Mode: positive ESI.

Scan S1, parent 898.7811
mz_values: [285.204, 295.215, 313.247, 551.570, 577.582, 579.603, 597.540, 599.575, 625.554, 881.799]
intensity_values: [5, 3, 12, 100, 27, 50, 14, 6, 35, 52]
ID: Best ion formula, uncertain: C57H104NO6+. Much of the strong signal is not assigned to this ion. Elutes at 4248 s.

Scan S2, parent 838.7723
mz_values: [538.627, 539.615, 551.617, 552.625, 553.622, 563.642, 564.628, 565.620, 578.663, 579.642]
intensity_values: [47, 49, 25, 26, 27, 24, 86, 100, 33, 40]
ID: Best ion formula, uncertain: C52H102NO6+. What was isolated is the M+2 isotope of that ion. Elutes at 4251 s.

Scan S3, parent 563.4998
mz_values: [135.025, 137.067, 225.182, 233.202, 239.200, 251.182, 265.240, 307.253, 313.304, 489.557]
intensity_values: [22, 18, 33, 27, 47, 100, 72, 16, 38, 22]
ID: The ion is C36H67O4+. This scan alone may not settle the call. Elutes at 4253 s.

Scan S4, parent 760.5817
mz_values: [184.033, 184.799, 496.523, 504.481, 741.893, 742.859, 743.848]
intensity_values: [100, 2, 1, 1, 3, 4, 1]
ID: The ion is C42H83NO8P+. This scan alone may not settle the call. Elutes at 4255 s.

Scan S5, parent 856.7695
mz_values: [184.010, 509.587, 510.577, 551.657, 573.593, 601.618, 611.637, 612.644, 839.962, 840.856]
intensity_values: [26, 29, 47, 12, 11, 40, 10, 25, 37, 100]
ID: Best ion formula, uncertain: C55H102NO5+. This scan alone may not settle the call. Elutes at 4257 s.

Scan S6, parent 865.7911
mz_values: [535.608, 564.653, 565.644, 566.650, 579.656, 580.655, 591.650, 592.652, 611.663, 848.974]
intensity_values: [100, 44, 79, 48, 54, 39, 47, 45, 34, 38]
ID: The ion is C53H105N2O6+. This ion alone may not settle the call. Elutes at 4258 s.

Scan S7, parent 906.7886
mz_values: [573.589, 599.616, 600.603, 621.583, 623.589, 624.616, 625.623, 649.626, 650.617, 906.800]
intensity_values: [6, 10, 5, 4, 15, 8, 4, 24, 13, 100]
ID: Best ion formula, uncertain: C59H104NO5+. This ion alone may not settle the call. Elutes at 4259 s.

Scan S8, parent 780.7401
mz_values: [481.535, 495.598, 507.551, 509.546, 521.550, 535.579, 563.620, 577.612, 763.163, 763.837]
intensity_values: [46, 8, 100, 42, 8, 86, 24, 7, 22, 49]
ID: Best ion formula, uncertain: C49H98NO5+. Elutes at 4261 s.
Peak formulas, by exact mass: 481.535 C33H69O+; 507.551 C35H71O+; 535.579 C37H75O+

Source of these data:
Source: Homo sapiens
Instrument: LTQ Orbitrap Velos
Preparation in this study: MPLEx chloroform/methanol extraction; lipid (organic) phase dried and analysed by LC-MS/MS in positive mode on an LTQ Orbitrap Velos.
Treatment: MERS-CoV delta35 mutant infection
Material: Calu-3 2B4 cells
Method: lipidomics, positive mode
Time: 7 hours
Dataset: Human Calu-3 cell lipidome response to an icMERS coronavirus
